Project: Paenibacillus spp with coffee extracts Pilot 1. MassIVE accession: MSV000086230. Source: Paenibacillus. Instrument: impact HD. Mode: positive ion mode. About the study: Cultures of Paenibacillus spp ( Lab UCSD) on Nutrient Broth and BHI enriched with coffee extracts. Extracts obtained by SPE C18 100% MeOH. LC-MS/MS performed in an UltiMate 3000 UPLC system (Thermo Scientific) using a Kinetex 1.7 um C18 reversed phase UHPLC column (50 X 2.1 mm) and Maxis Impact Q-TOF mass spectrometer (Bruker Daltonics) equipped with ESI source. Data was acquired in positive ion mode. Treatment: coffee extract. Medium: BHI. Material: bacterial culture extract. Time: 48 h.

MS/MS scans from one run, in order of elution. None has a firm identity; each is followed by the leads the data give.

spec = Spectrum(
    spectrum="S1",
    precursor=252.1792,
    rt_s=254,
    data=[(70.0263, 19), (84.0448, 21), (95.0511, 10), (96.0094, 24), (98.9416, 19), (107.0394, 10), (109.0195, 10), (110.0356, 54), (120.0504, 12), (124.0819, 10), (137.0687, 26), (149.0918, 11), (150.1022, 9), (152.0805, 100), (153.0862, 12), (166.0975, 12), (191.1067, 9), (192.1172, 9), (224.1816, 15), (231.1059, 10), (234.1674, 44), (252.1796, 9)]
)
Losses from the precursor: H2O to 234.1674.

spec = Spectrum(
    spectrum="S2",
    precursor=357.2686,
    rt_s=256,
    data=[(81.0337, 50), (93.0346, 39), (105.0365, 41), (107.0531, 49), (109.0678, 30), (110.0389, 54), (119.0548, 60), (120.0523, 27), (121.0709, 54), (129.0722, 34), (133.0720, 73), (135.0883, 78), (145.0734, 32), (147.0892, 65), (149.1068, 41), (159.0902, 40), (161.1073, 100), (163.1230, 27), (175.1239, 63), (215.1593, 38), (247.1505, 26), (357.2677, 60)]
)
Small ions: 149.1068 C9H13N2+, 81.0337 C5H5O+.

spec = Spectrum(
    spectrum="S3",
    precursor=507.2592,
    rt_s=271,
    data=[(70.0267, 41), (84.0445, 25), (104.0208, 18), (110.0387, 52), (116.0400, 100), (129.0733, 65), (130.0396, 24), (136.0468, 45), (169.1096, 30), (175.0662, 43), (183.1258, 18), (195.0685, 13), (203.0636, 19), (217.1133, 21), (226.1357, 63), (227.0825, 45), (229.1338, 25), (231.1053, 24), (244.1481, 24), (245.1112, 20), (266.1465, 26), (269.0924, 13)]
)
Small ions: 130.0396 C7H4N3+, 84.0445 C4H6NO+. Often a marker: 84.0445 (glutamate or glutamine fragment); isomers are possible.

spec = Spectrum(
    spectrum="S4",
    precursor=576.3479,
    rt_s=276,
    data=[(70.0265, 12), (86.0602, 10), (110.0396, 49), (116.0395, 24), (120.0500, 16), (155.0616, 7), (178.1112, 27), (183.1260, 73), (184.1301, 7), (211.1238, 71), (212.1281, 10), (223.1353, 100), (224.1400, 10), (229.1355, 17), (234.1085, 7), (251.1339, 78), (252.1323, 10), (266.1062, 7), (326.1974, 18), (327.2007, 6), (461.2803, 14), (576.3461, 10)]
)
Small ions: 86.0602 C4H8NO+.

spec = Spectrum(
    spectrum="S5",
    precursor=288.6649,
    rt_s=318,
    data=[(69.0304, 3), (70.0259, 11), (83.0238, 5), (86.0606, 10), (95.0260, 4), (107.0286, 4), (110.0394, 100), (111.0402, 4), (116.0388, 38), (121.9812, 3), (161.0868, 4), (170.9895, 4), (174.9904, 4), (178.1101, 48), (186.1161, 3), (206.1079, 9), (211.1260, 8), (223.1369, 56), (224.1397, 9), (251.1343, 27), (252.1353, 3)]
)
Small ions: 86.0606 C4H8NO+, 83.0238 C3H3N2O+.

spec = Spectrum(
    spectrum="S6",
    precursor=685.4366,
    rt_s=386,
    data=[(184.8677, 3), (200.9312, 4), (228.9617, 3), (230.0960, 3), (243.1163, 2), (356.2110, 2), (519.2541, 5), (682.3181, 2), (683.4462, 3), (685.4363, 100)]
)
Composition C42H63NaO4P+; not identified further. This ion alone may not settle the call.

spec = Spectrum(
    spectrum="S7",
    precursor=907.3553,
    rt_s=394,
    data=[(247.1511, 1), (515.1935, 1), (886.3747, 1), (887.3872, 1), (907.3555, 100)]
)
Ion formula probably C42H60NaO20+. This scan alone may not settle the call.

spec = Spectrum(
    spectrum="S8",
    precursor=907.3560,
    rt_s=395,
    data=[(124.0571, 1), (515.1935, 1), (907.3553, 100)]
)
Ion formula probably C42H60NaO20+. This scan alone may not settle the call. Confidence 0.70.
